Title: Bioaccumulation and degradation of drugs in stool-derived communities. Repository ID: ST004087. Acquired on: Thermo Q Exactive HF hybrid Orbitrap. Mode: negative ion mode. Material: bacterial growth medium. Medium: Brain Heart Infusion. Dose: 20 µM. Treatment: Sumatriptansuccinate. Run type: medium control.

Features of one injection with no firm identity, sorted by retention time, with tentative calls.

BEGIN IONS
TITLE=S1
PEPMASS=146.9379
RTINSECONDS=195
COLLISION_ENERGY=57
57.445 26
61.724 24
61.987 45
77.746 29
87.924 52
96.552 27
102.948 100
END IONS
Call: Reads as inorganic or metal-containing ion. (p = 0.80)

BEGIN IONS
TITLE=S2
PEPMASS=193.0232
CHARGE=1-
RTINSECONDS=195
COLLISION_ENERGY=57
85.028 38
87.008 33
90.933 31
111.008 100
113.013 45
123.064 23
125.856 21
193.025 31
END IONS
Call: Formula: undetermined. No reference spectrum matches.

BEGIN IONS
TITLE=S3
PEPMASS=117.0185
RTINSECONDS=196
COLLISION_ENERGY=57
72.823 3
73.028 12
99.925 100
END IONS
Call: Ion formula C4H5O4-; adduct and structure open. The spectrum may be mixed.

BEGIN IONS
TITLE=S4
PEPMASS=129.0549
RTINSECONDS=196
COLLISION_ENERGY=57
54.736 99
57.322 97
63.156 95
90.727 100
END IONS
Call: Ion formula probably C6H9O3-. A better scan would help confirm this. Much of the strong signal is not assigned to this ion.

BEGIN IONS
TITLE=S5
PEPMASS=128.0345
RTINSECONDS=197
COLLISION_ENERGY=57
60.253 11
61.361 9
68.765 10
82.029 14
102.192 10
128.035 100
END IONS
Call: Ion formula C5H6NO3-; adduct and structure open. A better scan would help confirm this.

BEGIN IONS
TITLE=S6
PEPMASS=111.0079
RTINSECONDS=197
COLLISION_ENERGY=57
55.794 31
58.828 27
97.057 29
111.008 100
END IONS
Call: Ion formula C5H3O3-; adduct and structure open. A better scan would help confirm this.

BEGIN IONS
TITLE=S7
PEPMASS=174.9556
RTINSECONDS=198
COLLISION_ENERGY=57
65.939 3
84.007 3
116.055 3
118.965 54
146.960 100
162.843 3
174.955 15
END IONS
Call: Reads as inorganic or metal-containing ion. A better scan would help confirm this. (p = 0.78)

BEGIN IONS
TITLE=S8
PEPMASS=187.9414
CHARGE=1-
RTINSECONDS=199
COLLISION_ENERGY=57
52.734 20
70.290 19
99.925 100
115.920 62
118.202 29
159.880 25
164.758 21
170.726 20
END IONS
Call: Reads as inorganic or metal-containing ion. (p = 0.80)

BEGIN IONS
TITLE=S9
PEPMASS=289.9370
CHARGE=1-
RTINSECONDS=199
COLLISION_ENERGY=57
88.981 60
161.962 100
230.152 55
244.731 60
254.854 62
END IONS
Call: Reads as inorganic or metal-containing ion. (p = 0.65)

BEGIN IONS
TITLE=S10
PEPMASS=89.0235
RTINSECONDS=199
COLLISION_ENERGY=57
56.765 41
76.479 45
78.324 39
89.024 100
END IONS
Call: Ion formula probably C3H5O3-. May be an in-source fragment. Much of the strong signal is not assigned to this ion.

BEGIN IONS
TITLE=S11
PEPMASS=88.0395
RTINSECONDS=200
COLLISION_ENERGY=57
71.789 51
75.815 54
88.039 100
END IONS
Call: Ion formula probably C3H6NO2-. May be an in-source fragment. Much of the strong signal is not assigned to this ion.

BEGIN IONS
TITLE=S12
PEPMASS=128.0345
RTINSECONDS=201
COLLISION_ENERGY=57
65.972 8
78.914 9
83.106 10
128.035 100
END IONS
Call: Ion formula probably C5H6NO3-.

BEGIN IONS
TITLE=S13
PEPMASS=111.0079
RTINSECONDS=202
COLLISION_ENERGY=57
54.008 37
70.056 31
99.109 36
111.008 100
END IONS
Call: Ion formula probably C5H3O3-. Much of the strong signal is not assigned to this ion.

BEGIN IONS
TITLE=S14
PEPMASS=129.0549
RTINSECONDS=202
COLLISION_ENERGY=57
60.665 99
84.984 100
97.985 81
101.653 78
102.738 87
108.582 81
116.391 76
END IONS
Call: Ion formula probably C6H9O3-. A better scan would help confirm this. Much of the strong signal is not assigned to this ion.

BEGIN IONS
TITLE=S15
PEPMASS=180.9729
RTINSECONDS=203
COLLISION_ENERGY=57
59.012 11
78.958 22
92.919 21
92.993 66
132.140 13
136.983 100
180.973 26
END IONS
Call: Reads as inorganic or metal-containing ion. (p = 0.80)

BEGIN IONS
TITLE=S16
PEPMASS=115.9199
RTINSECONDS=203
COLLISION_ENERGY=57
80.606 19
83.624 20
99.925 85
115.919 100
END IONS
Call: Reads as inorganic or metal-containing ion. A better scan would help confirm this. (p = 0.78) The spectrum may be mixed.

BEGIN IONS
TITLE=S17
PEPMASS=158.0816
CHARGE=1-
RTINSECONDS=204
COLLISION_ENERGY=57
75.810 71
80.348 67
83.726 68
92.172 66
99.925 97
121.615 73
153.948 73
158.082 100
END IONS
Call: Ion formula probably C7H12NO3-. A better scan would help confirm this. Much of the strong signal is not assigned to this ion.

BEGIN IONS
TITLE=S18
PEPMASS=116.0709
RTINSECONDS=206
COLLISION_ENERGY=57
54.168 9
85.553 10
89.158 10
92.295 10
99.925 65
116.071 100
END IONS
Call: Ion formula probably C5H10NO2-. A better scan would help confirm this.

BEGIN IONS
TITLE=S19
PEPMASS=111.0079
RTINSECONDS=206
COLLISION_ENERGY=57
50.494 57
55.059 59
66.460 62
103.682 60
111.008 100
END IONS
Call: Ion formula C5H3O3-; adduct and structure open. A better scan would help confirm this. Much of the strong signal is not assigned to this ion.

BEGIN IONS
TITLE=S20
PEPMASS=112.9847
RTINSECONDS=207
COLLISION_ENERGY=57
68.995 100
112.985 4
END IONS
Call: Tentatively Trifluoroacetic acid, O=C(O)C(F)(F)F (C2HF3O2, [M-H]-). A better scan would help confirm this. (p = 0.55).
Possible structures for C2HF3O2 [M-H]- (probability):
- Trifluoroacetic acid, O=C(O)C(F)(F)F (55%)
- none of these (45%)
Assigned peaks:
- m/z 68.995 CF3-
- m/z 112.985 precursor

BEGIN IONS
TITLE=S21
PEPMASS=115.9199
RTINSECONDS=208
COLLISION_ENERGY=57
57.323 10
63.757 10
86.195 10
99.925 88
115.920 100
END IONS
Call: Reads as inorganic or metal-containing ion. A better scan would help confirm this. (p = 0.78) The spectrum may be mixed.

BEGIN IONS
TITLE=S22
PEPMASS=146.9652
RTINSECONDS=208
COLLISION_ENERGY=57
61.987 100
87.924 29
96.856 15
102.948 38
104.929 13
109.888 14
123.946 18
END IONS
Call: Reads as inorganic or metal-containing ion. (p = 0.80) The spectrum may be mixed.

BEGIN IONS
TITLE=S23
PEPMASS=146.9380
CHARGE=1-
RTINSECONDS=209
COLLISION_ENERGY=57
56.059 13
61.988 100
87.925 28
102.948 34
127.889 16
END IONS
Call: Reads as inorganic or metal-containing ion. (p = 0.80) The spectrum may be mixed.

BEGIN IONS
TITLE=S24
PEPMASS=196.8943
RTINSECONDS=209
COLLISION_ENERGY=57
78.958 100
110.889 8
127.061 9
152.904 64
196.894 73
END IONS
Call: Reads as inorganic or metal-containing ion. (p = 0.65)

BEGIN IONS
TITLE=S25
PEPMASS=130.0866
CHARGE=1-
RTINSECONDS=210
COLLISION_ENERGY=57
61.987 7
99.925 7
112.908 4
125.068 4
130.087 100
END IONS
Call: Ion formula probably C6H12NO2-.
